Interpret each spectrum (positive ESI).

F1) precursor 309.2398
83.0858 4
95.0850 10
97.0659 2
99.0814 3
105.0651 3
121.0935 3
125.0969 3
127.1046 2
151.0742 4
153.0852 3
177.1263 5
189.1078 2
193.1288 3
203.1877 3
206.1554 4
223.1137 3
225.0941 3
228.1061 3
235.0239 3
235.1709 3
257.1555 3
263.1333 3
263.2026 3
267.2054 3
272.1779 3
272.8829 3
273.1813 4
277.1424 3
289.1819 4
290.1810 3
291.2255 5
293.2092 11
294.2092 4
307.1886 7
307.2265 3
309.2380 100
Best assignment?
Fragments with one fitting formula: 105.0651 C3H9N2O2+, 95.0850 C7H11+, 83.0858 C6H11+. No formula scored well. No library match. It comes off at 317 s.

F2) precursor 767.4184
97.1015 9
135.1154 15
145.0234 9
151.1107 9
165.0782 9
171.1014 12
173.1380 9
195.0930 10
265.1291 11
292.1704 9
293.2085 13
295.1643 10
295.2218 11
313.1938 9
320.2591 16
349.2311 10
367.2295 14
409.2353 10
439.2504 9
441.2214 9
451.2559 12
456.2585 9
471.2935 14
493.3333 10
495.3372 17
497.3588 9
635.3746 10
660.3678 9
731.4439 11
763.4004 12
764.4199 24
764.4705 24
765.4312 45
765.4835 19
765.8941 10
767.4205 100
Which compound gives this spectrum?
Neutral losses: C5H8O4 to 635.3746. Fragments with one fitting formula: 171.1014 C9H15O3+, 97.1015 C7H13+. No formula scored well. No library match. It comes off at 352 s.

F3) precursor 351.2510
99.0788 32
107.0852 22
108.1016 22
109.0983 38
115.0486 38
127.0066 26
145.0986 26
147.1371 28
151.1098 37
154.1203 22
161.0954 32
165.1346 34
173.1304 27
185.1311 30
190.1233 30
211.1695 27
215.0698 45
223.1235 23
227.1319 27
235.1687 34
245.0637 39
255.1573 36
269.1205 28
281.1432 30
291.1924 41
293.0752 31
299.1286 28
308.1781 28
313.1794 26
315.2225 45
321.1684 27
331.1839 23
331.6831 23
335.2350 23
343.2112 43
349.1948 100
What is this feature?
Ion formula probably C21H35O4+. This scan alone may not settle the call. It comes off at 288 s.
